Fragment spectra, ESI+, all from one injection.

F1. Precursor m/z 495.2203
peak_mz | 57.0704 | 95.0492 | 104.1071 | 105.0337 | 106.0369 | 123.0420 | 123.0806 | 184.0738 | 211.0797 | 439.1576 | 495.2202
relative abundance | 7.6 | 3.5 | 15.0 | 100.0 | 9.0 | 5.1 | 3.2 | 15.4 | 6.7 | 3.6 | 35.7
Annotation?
Small ions: 104.1071 C5H14NO+, 57.0704 C4H9+. tR 5.5 min.

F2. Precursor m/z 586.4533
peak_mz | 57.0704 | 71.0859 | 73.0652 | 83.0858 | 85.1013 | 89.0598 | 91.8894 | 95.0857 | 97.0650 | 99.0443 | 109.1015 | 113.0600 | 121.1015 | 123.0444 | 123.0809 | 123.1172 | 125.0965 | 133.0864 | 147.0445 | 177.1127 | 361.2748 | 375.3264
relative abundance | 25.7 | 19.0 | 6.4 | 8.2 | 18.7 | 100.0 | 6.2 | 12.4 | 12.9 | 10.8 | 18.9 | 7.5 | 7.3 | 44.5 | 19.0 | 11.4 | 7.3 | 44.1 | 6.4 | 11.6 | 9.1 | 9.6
assignment | C4H9+ | C5H11+ | C4H9O+ | C6H11+ | C6H13+ | C4H9O2+ | - | C7H11+ | C6H9O+ | C5H7O2+ | C8H13+ | C6H9O2+ | - | C7H7O2+ | - | C9H15+ | C8H13O+ | C6H13O3+ | C9H7O2+ | C8H17O4+ | - | -
Identity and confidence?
Tentatively CCCCCCCCCCCOCCOCCOCCOCCOCCOCCOCCOCCOCCO or a related isomer (C29H60O10, [M+NH4]+). (p = 0.64). tR 5.7 min.
Chance of each structure for C29H60O10 [M+NH4]+: 0.64 CCCCCCCCCCCOCCOCCOCCOCCOCCOCCOCCOCCOCCO; 0.36 not listed

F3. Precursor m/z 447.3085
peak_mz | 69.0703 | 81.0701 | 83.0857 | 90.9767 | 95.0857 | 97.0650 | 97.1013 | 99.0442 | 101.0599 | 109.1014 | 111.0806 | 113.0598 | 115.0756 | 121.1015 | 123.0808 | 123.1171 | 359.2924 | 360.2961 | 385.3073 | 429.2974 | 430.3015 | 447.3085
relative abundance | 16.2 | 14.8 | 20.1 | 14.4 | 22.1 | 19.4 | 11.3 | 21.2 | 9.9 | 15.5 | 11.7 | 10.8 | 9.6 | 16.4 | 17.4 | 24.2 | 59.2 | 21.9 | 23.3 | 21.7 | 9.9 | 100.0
assignment | C5H9+ | C6H9+ | C6H11+ | - | C7H11+ | C6H9O+ | C7H13+ | C5H7O2+ | C5H9O2+ | C8H13+ | C7H11O+ | C6H9O2+ | C6H11O2+ | - | - | C9H15+ | C22H40NaO2+ (loss of C3H4O3) | - | C24H42NaO2+ (loss of CH2O3) | C25H42NaO4+ (loss of H2O) | - | C25H44NaO5+ (precursor)
Identity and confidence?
Likely formula C25H44O5 ([M+Na]+, ion C25H44NaO5+). This ion alone may not settle the call. (p = 0.89). tR 5.9 min.

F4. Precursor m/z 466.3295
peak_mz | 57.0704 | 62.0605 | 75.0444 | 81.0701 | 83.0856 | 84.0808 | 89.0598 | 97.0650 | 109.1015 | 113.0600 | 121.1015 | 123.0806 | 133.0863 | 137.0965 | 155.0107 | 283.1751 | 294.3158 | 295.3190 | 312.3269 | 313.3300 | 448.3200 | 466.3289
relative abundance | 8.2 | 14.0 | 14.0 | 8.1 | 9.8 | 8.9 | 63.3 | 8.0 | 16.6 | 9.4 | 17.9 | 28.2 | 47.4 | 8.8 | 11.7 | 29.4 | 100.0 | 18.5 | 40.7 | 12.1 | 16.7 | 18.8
assignment | C4H9+ | C2H8NO+ | C3H7O2+ | C6H9+ | C6H11+ | C5H10N+ | - | C6H9O+ | C8H13+ | C6H9O2+ | - | - | - | - | C3H8O5P+ | - | C20H40N+ | - | C20H42NO+ | - | C23H47NO5P+ (loss of H2O) | C23H49NO6P+ (precursor)
What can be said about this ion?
A weak lead: LPE O-18:1, C23H48NO6P, [M+H]+. (p = 0.58). tR 5.9 min.

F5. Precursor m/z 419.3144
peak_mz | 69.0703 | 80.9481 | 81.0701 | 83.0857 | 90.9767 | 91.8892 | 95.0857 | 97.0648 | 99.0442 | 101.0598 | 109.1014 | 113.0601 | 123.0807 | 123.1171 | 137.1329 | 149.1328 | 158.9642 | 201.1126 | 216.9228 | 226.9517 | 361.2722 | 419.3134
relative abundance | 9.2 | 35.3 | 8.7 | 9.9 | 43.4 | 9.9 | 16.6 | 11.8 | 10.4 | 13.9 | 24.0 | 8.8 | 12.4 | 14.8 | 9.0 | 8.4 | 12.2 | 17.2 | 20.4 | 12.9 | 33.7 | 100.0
assignment | C5H9+ | - | C6H9+ | C6H11+ | - | - | C7H11+ | C6H9O+ | C5H7O2+ | C5H9O2+ | C8H13+ | C6H9O2+ | - | C9H15+ | C10H17+ | C11H17+ | - | C10H17O4+ | - | - | C21H38NaO3+ (loss of C3H6O) | C24H44NaO4+ (precursor)
Identity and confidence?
Likely formula C24H44O4 ([M+Na]+, ion C24H44NaO4+). This ion alone may not settle the call. (p = 0.77). tR 6.0 min.

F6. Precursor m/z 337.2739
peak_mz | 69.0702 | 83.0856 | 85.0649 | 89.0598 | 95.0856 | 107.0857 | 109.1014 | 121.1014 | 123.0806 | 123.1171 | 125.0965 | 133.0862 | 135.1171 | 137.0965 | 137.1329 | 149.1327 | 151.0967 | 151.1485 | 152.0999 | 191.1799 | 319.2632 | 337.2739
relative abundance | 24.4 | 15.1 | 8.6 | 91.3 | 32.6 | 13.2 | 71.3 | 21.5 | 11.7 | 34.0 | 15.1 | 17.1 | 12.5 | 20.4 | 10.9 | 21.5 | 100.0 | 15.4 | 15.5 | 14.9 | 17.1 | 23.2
assignment | C5H9+ | C6H11+ | C5H9O+ | - | C7H11+ | C8H11+ | C8H13+ | - | - | C9H15+ | C8H13O+ | - | C10H15+ | - | C10H17+ | C11H17+ | - | C11H19+ | - | C14H23+ | C21H35O2+ (loss of H2O) | C21H37O3+ (precursor)
What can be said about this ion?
Ion formula C21H37O3+; adduct and structure open. (p = 0.99). tR 6.0 min.

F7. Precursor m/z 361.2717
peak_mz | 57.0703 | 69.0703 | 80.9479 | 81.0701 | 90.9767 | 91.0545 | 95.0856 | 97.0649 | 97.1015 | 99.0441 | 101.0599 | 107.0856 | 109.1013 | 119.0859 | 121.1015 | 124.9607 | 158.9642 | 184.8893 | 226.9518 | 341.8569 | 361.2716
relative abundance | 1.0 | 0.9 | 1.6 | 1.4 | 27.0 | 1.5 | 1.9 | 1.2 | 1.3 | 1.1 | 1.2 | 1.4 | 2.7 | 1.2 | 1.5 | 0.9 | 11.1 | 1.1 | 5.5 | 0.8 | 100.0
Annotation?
Small ions: 109.1013 C8H13+, 107.0856 C8H11+, 95.0856 C7H11+, 91.0545 C7H7+, 81.0701 C6H9+. tR 6.1 min.

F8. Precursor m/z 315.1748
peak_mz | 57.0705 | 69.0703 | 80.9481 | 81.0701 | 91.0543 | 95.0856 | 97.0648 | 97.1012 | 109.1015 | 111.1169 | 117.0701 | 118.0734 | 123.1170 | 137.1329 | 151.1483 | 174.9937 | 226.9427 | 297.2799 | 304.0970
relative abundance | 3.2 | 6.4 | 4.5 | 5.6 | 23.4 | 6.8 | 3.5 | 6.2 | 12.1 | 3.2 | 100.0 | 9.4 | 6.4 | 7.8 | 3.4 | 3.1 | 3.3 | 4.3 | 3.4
assignment | - | C5H9+ | - | C6H9+ | C7H7+ | C7H11+ | - | C7H13+ | C8H13+ | - | C9H9+ | - | C9H15+ | - | - | - | - | - | -
What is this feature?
Ion formula probably C23H23O+. A better scan would help confirm this. (p = 0.76). tR 6.2 min.

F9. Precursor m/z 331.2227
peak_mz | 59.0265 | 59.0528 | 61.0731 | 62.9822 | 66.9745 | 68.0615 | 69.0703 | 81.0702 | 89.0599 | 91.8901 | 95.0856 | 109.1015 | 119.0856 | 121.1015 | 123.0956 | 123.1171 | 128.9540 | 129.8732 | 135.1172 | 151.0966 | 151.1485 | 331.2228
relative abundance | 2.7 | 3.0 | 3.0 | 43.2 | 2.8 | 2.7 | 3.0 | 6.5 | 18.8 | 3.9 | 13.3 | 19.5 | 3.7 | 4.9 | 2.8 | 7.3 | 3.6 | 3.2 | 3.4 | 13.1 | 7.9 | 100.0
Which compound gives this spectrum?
Small ions: 151.1485 C11H19+, 135.1172 C10H15+, 123.1171 C9H15+, 119.0856 C9H11+, 109.1015 C8H13+, 95.0856 C7H11+, 89.0599 C4H9O2+, 81.0702 C6H9+, 69.0703 C5H9+. tR 6.3 min.

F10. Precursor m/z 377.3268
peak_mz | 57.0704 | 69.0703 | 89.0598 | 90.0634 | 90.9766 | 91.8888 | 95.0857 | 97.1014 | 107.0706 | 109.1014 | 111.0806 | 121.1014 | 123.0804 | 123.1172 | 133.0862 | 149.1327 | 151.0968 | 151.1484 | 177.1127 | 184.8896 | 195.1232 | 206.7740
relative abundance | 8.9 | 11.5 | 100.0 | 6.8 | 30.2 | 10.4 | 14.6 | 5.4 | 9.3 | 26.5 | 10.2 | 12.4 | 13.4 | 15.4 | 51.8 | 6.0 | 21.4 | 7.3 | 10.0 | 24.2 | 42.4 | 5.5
assignment | C4H9+ | C5H9+ | - | - | - | - | C7H11+ | C7H13+ | C4H11O3+ | C8H13+ | C7H11O+ | - | - | C9H15+ | - | C11H17+ | C6H15O4+ | C11H19+ | - | - | C8H19O5+ | -
Best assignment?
Tentatively 2-[2-[2-(2-tridecoxyethoxy)ethoxy]ethoxy]ethanol, CCCCCCCCCCCCCOCCOCCOCCOCCO or a related isomer (C21H44O5, [M+H]+). (p = 0.54). tR 6.3 min.
Chance of each structure for C21H44O5 [M+H]+: 0.54 2-[2-[2-(2-tridecoxyethoxy)ethoxy]ethoxy]ethanol, CCCCCCCCCCCCCOCCOCCOCCOCCO; 0.46 not listed

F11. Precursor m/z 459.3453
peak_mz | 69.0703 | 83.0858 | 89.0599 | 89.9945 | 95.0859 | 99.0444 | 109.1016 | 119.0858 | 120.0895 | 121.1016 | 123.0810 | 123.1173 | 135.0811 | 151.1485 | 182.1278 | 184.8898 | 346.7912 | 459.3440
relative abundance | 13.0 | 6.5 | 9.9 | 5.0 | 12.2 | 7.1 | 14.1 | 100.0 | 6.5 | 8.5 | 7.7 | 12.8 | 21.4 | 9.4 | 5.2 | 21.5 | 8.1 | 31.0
assignment | C5H9+ | C6H11+ | - | - | C7H11+ | C5H7O2+ | C8H13+ | C9H11+ | - | - | - | C9H15+ | C9H11O+ | C11H19+ | - | - | - | C29H47O4+ (precursor)
Annotation?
Ion formula probably C29H47O4+. A better scan would help confirm this. (p = 0.61). tR 6.7 min.

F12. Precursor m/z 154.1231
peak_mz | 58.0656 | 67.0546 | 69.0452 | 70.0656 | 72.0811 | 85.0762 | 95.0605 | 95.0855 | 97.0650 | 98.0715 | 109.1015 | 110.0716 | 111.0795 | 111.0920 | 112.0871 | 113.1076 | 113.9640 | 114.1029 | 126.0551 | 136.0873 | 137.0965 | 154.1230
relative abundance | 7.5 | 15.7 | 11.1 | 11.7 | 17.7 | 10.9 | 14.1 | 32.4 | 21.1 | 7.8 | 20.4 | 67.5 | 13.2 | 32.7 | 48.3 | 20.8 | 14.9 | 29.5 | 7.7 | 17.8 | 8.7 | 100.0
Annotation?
Ion formula probably C9H16NO+. tR 6.8 min.

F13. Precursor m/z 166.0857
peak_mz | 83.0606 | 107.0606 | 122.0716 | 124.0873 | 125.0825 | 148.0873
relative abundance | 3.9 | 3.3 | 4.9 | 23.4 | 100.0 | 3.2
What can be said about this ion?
Small ions: 125.0825 C5H9N4+, 124.0873 C6H10N3+. tR 7.4 min.

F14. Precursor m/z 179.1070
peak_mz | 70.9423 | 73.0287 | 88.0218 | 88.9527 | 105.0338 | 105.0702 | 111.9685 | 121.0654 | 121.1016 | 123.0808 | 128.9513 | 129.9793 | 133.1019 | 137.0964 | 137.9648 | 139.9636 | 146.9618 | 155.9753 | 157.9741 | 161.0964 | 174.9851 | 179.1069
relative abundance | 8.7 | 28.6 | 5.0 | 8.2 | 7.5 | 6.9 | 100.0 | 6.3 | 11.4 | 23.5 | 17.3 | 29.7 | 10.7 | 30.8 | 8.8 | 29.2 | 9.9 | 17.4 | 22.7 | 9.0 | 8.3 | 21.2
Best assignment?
Ion formula C11H15O2+; adduct and structure open. A better scan would help confirm this. Much of the strong signal is not assigned to this ion. tR 8.8 min.

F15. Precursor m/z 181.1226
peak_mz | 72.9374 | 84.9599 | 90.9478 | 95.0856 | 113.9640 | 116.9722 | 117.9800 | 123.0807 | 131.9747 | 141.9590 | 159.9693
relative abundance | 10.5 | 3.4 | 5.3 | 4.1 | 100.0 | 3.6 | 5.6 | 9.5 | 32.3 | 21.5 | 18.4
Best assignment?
Ion formula probably C11H17O2+. The call may need more than this one scan. Much of the strong signal is not assigned to this ion. tR 8.9 min.

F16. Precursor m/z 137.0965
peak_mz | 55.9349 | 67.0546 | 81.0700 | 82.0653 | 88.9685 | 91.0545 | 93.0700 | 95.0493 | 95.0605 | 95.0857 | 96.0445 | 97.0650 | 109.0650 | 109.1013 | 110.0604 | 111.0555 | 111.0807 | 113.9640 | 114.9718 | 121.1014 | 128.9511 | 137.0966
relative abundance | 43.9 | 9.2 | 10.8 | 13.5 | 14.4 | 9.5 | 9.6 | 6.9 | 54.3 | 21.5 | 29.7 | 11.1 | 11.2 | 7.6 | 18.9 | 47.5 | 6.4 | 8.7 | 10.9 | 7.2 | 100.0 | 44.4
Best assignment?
Ion formula probably C9H13O+. This ion alone may not settle the call. Much of the strong signal is not assigned to this ion. tR 8.9 min.

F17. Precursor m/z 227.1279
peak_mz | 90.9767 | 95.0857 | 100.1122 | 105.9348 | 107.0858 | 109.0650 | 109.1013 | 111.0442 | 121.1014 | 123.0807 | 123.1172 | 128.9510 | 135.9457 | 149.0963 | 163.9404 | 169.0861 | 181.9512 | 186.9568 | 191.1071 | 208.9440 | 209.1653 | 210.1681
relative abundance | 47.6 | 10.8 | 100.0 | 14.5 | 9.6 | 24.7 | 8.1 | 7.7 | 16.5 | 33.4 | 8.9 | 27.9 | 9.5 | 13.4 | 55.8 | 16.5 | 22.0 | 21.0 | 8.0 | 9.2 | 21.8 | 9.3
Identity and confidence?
Ion formula probably C12H19O4+. The call may need more than this one scan. Much of the strong signal is not assigned to this ion. tR 9.0 min.

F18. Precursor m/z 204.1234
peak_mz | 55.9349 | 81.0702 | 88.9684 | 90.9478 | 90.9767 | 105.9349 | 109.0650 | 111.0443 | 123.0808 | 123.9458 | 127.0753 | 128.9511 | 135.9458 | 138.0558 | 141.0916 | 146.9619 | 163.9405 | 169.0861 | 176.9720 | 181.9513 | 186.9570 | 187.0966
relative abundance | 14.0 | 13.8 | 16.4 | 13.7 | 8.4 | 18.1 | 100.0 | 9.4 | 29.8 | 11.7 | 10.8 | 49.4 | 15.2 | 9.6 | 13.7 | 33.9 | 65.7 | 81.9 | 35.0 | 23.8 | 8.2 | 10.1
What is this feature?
Likely formula C9H14O4 ([M+NH4]+, ion C9H18NO4+). Much of the strong signal is not assigned to this ion. tR 9.0 min.

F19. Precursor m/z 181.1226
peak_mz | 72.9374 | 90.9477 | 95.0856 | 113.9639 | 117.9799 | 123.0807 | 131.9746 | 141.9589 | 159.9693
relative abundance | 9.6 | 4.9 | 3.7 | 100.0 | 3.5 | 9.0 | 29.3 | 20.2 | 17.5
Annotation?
Ion formula probably C11H17O2+. The call may need more than this one scan. Much of the strong signal is not assigned to this ion. tR 9.8 min.

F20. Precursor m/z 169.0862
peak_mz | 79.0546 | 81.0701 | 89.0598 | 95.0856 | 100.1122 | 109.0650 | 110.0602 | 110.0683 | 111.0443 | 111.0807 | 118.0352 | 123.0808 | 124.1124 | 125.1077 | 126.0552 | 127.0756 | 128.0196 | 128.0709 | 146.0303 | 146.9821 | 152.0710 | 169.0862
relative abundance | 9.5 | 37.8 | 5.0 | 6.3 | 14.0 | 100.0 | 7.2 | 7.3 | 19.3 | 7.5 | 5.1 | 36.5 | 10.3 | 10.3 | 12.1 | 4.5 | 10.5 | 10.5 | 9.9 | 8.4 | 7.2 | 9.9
assignment | C6H7+ (loss of C3H6O3) | C6H9+ (loss of C3H4O3) | C4H9O2+ (loss of C5H4O) | C7H11+ (loss of C2H2O3) | - | C7H9O+ (loss of C2H4O2) | - | - | C6H7O2+ (loss of C3H6O) | C7H11O+ (loss of C2H2O2) | - | - | - | - | - | C7H11O2+ (loss of C2H2O) | - | - | - | - | - | C9H13O3+ (precursor)
Identity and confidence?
Likely formula C9H12O3 ([M+H]+, ion C9H13O3+). (p = 0.81). tR 9.9 min.
Chance of each structure for C9H12O3 [M+H]+: 0.09 3-methyl-2-(3-oxobutyl)-2H-furan-5-one, CC(=O)CCC1OC(=O)C=C1C; 0.05 3,5-dimethyl-5-(2-oxopropyl)furan-2-one, CC(=O)CC1(C)C=C(C)C(=O)O1; 0.04 CC(=O)CCC1=C(C)COC1=O (in silico); 0.82 not listed

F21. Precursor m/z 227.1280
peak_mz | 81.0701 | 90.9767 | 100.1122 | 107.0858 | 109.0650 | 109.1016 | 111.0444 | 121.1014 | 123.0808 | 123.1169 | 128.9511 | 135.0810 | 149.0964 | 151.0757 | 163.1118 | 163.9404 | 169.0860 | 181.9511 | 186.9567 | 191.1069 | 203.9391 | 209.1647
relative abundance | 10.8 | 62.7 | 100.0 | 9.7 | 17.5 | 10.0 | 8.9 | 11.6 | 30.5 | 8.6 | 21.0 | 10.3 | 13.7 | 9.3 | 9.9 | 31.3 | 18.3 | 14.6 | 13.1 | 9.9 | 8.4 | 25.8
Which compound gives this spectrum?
Ion formula probably C12H19O4+. The call may need more than this one scan. Much of the strong signal is not assigned to this ion. tR 9.9 min.

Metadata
Organism: Mus musculus
Mass spectrometer: Q Exactive
Treatment: mono-colonized with Bacteroides uniformis
Material: feces
Data set: Mono-Colonized GF Reporter Mice
